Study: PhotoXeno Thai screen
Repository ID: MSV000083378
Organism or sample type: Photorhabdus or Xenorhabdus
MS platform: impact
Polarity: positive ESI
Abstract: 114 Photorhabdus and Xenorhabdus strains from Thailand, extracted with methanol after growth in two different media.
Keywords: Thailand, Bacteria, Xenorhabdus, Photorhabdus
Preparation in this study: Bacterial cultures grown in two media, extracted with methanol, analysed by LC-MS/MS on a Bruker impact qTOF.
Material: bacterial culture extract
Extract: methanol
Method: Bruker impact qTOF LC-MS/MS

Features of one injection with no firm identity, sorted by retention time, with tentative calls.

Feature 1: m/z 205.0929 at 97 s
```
m/z 118.0642 | i 100 | ann C8H8N+ (piece *c1c[nH]c2ccccc12)
m/z 146.0595 | i 66 | ann C9H8NO+
m/z 143.0722 | i 37
m/z 115.0533 | i 36 | ann C9H7+
m/z 144.0799 | i 28 | ann C10H10N+
m/z 117.0567 | i 24
m/z 132.0801 | i 23 | ann C9H10N+ (piece *Cc1c[nH]c2ccccc12)
m/z 142.0645 | i 18 | ann C10H8N+
m/z 130.0645 | i 18 | ann C9H8N+ indolylmethyl (quinolinium)
m/z 188.0706 | i 10 | ann C11H10NO2+
```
Likely Tryptophan, NC(Cc1c[nH]c2ccccc12)C(=O)O (C11H12N2O2, [M+H]+). Class: Indoles and derivatives.
Structure candidates for C11H12N2O2 [M+H]+, most likely first: Tryptophan, NC(Cc1c[nH]c2ccccc12)C(=O)O (0.72); something else (0.28)

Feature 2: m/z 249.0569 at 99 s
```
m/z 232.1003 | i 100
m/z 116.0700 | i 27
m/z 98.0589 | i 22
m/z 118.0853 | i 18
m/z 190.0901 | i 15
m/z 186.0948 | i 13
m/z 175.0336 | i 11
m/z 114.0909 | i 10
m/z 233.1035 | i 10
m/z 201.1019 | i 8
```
Not annotated.

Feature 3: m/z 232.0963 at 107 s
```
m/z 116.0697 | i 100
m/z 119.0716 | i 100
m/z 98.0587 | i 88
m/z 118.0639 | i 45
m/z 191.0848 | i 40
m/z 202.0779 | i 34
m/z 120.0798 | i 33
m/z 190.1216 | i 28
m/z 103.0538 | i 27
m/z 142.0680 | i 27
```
Ranked ion formulas (unconfirmed): C13H14NO3+ (score 0.66, explains 49%); C10H18NO3S+ (score 0.12, explains 69%). If right, neutral C13H13NO3, [M+H]+. If C13H14NO3+: fragments: 120.0798 C8H10N+, 118.0639 C8H8N+, 116.0697 C5H10NO2+, 103.0538 C8H7+, 98.0587 C5H8NO+. Mass differences fit C5H7NO3 to 103.0538.

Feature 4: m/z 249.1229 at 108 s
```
m/z 98.0589 | i 100 | ann C5H8NO+
m/z 116.0698 | i 53 | ann C5H10NO2+
m/z 232.0983 | i 31
m/z 190.0896 | i 23
m/z 186.0944 | i 22
m/z 118.0847 | i 18 | ann C5H12NO2+
m/z 120.0799 | i 16 | ann C8H10N+
m/z 115.0197 | i 14
m/z 138.0910 | i 13 | ann C8H12NO+
m/z 144.0840 | i 13
```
Tentative composition C13H17N2O3+. A better scan would help confirm this.

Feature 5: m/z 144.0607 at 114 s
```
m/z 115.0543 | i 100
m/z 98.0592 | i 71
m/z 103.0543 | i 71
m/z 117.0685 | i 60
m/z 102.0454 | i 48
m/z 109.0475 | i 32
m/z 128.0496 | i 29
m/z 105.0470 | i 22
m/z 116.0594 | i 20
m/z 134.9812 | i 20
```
Unknown.

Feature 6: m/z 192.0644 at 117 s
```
m/z 144.0438 | i 100 | ann C9H6NO+
m/z 162.0552 | i 50 | ann C9H8NO2+
m/z 118.0644 | i 46 | ann C8H8N+
m/z 116.0495 | i 45 | ann C8H6N+
m/z 98.0590 | i 38
m/z 104.0522 | i 27
m/z 164.1071 | i 16
m/z 115.0536 | i 15 | ann C9H7+
m/z 117.0540 | i 14
m/z 135.0894 | i 14
```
Ion C10H10NO3+, likely [M+H]+ of C10H9NO3; structure open.

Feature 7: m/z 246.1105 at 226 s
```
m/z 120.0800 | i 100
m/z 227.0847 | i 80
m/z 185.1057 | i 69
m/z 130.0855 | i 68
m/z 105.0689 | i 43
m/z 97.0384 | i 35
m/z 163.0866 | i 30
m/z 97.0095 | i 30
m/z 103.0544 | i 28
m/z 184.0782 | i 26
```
Tentative composition C14H16NO3+.

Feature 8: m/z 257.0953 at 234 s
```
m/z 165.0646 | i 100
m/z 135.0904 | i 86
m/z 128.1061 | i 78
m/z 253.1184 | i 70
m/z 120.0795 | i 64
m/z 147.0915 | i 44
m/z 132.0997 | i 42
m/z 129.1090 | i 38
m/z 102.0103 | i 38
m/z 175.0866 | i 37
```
Ranked ion formulas (unconfirmed): C11H17N2O3S+ (score 0.09, explains 77%).

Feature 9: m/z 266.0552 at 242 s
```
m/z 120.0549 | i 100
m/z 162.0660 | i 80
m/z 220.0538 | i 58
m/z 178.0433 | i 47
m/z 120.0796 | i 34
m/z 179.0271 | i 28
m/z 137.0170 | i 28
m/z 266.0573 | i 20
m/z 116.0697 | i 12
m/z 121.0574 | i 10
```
Ranked ion formulas (unconfirmed): C11H12N3O3S+ (score 0.09, explains 81%). Fragments with one fitting formula: 116.0697 C5H10NO2+.

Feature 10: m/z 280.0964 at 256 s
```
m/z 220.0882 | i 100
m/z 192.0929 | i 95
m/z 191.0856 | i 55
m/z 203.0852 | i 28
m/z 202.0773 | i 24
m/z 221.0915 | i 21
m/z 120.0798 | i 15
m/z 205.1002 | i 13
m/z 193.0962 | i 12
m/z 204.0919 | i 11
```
Probably not a sample metabolite as such: calcium adduct ion, CaC13H20O4+.

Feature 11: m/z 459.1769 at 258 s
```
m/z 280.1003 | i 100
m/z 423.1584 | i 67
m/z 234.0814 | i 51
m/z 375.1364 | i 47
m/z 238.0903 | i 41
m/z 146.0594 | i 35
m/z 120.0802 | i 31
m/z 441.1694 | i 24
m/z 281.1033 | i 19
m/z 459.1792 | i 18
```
Ranked ion formulas (unconfirmed): C20H31N2O8S+ (score 0.10, explains 100%). Mass differences fit H2O to 441.1694, 2 H2O to 423.1584.

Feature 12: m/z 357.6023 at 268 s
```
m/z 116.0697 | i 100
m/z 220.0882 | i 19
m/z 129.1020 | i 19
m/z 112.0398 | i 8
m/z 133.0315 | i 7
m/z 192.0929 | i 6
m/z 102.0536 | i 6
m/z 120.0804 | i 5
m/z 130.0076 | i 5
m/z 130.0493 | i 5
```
Fragments with one fitting formula: 116.0697 C5H10NO2+, 112.0398 C5H6NO2+, 102.0536 C4H8NO2+.

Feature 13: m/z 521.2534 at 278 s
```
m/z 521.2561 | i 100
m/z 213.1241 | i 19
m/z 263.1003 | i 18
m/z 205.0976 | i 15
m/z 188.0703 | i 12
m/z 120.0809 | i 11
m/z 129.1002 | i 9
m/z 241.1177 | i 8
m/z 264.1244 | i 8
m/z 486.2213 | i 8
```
Unknown.

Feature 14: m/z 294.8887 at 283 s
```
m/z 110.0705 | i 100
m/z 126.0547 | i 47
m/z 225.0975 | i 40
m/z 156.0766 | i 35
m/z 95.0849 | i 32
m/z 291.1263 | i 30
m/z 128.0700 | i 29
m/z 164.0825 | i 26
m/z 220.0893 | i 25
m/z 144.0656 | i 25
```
No confident match or formula.

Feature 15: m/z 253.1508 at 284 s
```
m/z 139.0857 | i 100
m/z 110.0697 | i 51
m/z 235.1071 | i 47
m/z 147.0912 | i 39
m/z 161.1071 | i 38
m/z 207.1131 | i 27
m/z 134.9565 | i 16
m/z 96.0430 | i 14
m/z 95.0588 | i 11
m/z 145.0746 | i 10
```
No confident match or formula.

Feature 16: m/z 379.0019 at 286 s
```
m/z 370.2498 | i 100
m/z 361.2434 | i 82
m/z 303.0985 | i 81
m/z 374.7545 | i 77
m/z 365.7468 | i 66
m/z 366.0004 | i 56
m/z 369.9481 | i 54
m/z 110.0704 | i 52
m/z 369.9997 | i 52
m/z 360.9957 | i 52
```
Not annotated.

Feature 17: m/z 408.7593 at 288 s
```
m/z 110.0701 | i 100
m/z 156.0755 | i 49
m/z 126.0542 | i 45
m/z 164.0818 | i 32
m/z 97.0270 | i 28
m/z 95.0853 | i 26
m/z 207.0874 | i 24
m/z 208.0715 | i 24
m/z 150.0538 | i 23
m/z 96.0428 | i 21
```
No confident match or formula.

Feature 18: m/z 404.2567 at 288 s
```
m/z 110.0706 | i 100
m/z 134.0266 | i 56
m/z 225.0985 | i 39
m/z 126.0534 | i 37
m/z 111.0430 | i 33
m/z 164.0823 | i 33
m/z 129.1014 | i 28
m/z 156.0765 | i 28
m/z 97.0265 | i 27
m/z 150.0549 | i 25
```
Not annotated.

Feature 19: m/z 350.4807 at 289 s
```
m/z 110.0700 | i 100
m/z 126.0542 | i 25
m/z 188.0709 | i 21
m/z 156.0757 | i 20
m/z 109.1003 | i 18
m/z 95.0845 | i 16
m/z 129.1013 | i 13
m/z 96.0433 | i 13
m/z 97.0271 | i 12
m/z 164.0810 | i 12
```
Not annotated.

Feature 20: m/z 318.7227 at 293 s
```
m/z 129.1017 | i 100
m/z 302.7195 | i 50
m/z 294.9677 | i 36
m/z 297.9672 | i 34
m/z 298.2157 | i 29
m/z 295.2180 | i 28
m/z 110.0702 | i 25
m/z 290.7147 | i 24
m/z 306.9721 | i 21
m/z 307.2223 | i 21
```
Unknown.

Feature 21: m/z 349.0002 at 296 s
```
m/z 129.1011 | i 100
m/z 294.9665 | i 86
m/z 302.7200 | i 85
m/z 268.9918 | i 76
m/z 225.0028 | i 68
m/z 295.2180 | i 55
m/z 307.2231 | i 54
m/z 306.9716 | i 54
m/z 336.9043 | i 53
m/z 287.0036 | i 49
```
Mass differences fit 3 H2O to 294.9665.

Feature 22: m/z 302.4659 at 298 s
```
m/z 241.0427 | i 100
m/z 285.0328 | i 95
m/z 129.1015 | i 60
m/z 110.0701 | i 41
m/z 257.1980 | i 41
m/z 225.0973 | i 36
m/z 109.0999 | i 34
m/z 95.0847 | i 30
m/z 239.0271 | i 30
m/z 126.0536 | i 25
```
No confident match or formula.

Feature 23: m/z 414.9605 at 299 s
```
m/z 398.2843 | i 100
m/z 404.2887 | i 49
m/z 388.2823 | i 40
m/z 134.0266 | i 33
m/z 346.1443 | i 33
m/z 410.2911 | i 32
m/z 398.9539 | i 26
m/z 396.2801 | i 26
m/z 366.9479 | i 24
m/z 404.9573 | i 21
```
Unknown.

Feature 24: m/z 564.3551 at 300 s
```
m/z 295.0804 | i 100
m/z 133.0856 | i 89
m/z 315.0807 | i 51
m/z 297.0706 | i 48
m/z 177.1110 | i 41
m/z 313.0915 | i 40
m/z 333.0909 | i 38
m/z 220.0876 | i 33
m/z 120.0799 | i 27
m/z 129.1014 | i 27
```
Tentative composition C24H54NO13+.

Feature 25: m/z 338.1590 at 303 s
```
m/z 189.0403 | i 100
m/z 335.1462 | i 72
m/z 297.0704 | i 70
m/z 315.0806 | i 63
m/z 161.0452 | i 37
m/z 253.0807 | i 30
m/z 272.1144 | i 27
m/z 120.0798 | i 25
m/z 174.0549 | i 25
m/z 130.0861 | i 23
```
Unknown.

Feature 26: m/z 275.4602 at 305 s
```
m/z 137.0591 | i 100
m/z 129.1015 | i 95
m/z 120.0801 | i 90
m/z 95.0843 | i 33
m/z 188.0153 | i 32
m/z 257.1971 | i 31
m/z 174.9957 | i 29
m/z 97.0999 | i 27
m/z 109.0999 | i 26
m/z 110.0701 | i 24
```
No confident match or formula.

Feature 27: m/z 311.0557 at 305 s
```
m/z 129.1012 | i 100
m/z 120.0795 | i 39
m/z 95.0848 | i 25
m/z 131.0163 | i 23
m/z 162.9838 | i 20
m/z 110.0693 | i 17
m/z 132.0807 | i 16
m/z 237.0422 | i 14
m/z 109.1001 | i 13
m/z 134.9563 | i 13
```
No confident match or formula.

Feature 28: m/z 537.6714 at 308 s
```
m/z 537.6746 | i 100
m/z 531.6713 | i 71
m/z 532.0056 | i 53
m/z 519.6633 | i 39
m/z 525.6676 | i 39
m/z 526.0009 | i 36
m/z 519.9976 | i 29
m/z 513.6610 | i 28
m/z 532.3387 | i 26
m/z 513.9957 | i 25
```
Mass differences fit H2O to 519.6633.

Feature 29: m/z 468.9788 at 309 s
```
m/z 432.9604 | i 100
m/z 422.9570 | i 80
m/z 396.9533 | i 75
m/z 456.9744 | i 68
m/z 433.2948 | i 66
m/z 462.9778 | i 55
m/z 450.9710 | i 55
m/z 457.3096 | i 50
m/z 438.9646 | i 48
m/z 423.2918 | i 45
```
Mass differences fit H2O to 450.9710, 2 H2O to 432.9604.

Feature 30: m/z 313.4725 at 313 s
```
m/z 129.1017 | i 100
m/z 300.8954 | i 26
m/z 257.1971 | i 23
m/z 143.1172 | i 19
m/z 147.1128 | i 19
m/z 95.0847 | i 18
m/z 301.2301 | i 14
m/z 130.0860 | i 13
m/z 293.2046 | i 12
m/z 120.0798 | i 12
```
No annotation.

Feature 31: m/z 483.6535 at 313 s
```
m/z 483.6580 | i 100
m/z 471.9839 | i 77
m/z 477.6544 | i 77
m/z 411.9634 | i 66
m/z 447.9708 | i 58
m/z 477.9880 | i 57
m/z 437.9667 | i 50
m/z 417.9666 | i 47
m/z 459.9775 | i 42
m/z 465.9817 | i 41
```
Likely inorganic or metal-containing ion.

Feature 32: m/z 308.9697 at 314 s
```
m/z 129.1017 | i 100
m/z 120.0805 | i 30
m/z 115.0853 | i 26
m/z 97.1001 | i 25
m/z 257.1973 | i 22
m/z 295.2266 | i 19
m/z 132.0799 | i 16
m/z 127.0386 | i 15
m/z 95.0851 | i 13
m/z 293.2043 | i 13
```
Fragments with one fitting formula: 97.1001 C7H13+.

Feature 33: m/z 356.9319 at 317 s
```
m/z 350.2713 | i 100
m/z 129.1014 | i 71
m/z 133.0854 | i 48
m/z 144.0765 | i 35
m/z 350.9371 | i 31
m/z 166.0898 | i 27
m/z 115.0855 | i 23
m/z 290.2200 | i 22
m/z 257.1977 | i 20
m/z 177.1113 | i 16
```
Fragments with one fitting formula: 115.0855 C5H11N2O+.

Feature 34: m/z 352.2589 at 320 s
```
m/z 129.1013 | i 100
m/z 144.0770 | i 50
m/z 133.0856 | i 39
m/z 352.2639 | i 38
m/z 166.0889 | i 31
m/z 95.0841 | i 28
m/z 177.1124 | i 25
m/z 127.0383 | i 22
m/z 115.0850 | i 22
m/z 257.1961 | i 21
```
Fragments with one fitting formula: 115.0850 C5H11N2O+.
